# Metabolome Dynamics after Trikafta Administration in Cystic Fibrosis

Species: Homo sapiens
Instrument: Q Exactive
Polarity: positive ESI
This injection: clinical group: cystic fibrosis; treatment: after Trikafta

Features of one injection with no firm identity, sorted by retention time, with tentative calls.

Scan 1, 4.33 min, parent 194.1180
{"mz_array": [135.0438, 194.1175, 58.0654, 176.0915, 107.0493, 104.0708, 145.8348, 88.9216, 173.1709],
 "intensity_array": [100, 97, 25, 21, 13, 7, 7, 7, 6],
 "ion": ["C8H7O2+ (C3H9N lost)", "C11H16NO2+ (precursor)", "C3H8N+", "", "C7H7O+ (C4H9NO lost)", "C4H10NO2+ (C7H6 lost)", "", "", ""]}
[M]+ of C11H16NO2; best candidate, uncertain: (4-carboxyphenyl)methyl-trimethylazanium, C[N+](C)(C)Cc1ccc(C(=O)O)cc1. (p = 0.55).
Possible structures for C11H16NO2 [M]+ (probability): (4-carboxyphenyl)methyl-trimethylazanium, C[N+](C)(C)Cc1ccc(C(=O)O)cc1 (0.55); (3-carboxyphenyl)methyl-trimethylazanium, C[N+](C)(C)Cc1cccc(C(=O)O)c1 (0.06); something else (0.39)

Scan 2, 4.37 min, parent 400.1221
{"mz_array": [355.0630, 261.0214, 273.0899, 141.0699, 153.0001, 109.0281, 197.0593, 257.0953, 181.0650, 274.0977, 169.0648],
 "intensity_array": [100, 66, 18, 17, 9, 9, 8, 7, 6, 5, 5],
 "ion": ["C19H15O5S+ (C2H7N lost)", "C13H9O4S+", "", "C11H9+", "C7H5O2S+", "C6H5O2+", "C13H9O2+", "C19H13O+", "C13H9O+", "", "C12H9O+"]}
Tentative composition C21H22NO5S+. (p = 0.77)

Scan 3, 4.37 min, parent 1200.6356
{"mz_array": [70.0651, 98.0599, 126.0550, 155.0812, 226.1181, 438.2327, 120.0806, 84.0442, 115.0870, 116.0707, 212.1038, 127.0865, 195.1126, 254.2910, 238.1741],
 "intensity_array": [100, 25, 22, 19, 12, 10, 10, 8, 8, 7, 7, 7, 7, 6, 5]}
Low-mass fragments fit 155.0812 C7H11N2O2+, 127.0865 C6H11N2O+, 126.0550 C6H8NO2+, 120.0806 C8H10N+, 116.0707 C5H10NO2+, 115.0870 C5H11N2O+, 98.0599 C5H8NO+, 84.0442 C4H6NO+, 70.0651 C4H8N+. Possible markers: 70.0651 (proline immonium).

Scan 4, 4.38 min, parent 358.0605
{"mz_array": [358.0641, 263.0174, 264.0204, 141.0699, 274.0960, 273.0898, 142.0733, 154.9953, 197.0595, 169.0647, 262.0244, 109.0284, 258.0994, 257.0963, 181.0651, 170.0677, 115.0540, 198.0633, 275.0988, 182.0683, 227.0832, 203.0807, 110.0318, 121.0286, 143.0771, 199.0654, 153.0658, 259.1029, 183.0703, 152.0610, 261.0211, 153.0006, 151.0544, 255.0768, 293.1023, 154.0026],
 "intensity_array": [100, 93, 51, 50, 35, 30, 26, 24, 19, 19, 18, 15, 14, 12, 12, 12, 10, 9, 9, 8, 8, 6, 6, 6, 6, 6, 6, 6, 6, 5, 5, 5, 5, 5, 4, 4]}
Reads as metal adduct ion. (p = 0.66)

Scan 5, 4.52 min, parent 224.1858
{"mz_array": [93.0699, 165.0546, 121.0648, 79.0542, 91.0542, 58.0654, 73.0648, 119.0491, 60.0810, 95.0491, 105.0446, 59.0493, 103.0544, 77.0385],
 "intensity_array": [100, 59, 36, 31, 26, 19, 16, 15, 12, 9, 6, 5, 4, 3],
 "ion": ["C7H9+", "", "", "C6H7+", "C7H7+", "", "C4H9O+", "", "", "C6H7O+", "", "C3H7O+", "", ""]}
Tentative composition C10H26NO4+. (p = 0.65).
Possible structures for C10H22O4 [M+NH4]+ (probability): COCC(C)OCC(C)OCC(C)O (0.19); something else (0.81)

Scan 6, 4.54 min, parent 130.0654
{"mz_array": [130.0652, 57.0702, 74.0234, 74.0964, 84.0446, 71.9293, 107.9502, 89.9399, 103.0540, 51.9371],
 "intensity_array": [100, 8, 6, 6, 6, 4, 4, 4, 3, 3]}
Ion formula C9H8N+; adduct and structure open. Possibly formed in the source.

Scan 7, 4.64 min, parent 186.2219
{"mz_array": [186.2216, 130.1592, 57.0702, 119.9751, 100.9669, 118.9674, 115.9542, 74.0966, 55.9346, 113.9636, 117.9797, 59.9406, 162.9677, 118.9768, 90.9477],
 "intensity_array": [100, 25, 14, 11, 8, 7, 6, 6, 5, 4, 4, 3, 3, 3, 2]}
Ion formula C12H28N+; adduct and structure open.

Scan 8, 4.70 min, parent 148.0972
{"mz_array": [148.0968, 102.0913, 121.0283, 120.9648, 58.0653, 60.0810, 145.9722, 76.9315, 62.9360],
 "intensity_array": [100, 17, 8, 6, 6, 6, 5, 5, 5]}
Ion formula C6H14NO3+; adduct and structure open.

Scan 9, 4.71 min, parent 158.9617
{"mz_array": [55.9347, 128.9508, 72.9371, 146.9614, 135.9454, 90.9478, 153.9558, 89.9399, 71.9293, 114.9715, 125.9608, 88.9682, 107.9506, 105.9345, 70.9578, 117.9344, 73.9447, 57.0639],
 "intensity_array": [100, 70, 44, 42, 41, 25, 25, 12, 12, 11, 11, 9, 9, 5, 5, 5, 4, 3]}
Reads as inorganic or metal-containing ion. (p = 0.80)

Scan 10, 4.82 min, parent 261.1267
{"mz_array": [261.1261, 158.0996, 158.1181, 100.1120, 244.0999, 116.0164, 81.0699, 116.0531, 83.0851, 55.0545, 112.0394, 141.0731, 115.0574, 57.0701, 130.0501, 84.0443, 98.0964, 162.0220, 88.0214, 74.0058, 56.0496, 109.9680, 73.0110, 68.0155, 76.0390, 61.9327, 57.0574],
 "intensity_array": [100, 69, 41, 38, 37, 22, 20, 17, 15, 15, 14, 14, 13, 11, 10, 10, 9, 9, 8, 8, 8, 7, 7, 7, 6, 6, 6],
 "ion": ["C11H21N2O3S+ (precursor)", "C8H16NS+", "C8H16NO2+", "C6H14N+", "C11H18NO3S+ (NH3 lost)", "C4H6NOS+", "C6H9+", "C5H10NS+", "C6H11+", "C4H7+", "C5H6NO2+", "C8H13S+", "C6H11S+", "C4H9+", "C5H8NO3+", "C4H6NO+", "C6H12N+", "C5H8NO3S+ (C6H13N lost)", "C3H6NS+", "C2H4NS+", "C3H6N+", "", "C3H5S+", "", "C2H6NO2+", "", ""]}
[M+H]+ of C11H20N2O3S; a weak lead is 2-[(2-pentyl-1,3-thiazolidine-4-carbonyl)amino]acetic acid, CCCCCC1NC(C(=O)NCC(=O)O)CS1 or something close to it. Likely class: Carboxylic acids and derivatives. (p = 0.65).
Possible structures for C11H20N2O3S [M+H]+ (probability): 2-[(2-pentyl-1,3-thiazolidine-4-carbonyl)amino]acetic acid, CCCCCC1NC(C(=O)NCC(=O)O)CS1 (0.65); something else (0.35)

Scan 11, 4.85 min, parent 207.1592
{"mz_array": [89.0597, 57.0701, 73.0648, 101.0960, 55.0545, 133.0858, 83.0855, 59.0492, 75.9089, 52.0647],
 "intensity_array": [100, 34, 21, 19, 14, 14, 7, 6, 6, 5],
 "ion": ["C4H9O2+ from *CCOCCO", "C4H9+ from *CCCC", "C4H9O+ from *OCCCC", "C6H13O+ from *CCOCCCC", "C4H7+", "C6H13O3+ from *CCOCCOCCO", "C6H11+", "C3H7O+", "", ""]}
Likely Triethylene glycol monobutyl ether, CCCCOCCOCCOCCO (C10H22O4, [M+H]+). Likely class: Organooxygen compounds. (p = 0.89).
Possible structures for C10H22O4 [M+H]+ (probability): Triethylene glycol monobutyl ether, CCCCOCCOCCOCCO (0.89); something else (0.11)

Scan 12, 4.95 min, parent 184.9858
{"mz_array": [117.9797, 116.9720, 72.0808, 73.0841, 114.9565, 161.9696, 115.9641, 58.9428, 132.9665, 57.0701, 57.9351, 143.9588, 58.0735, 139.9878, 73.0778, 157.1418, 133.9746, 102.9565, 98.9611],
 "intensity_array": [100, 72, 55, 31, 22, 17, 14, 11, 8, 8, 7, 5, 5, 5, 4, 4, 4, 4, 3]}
Reads as inorganic or metal-containing ion. (p = 0.80)

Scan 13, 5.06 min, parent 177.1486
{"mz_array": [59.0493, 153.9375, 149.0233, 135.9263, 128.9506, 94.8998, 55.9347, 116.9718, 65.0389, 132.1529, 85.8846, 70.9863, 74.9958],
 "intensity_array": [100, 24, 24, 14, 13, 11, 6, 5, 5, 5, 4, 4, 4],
 "ion": ["C3H7O+", "", "", "", "", "", "", "", "C5H5+", "", "", "", ""]}
Tentative composition C9H21O3+. (p = 0.53)

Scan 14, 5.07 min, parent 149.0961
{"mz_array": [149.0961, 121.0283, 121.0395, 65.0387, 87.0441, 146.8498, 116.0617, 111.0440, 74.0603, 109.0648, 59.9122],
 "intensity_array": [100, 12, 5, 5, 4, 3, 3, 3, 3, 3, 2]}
Tentative composition C10H13O+. A better scan would help confirm this.

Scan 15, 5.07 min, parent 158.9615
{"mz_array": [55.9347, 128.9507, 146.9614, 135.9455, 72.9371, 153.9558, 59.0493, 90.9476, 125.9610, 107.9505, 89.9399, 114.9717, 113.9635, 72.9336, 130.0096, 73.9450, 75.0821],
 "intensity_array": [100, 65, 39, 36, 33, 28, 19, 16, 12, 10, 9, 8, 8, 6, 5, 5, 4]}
Reads as inorganic or metal-containing ion. (p = 0.80)

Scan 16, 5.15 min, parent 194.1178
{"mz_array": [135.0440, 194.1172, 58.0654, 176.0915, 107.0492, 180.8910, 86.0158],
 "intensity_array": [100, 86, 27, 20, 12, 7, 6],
 "ion": ["C8H7O2+ (C3H9N lost)", "C11H16NO2+ (precursor)", "C3H8N+", "", "C7H7O+ (C4H9NO lost)", "", ""]}
[M]+ of C11H16NO2; best candidate, uncertain: (4-carboxyphenyl)methyl-trimethylazanium, C[N+](C)(C)Cc1ccc(C(=O)O)cc1. (p = 0.56).
Possible structures for C11H16NO2 [M]+ (probability): (4-carboxyphenyl)methyl-trimethylazanium, C[N+](C)(C)Cc1ccc(C(=O)O)cc1 (0.56); (3-carboxyphenyl)methyl-trimethylazanium, C[N+](C)(C)Cc1cccc(C(=O)O)c1 (0.06); something else (0.38)
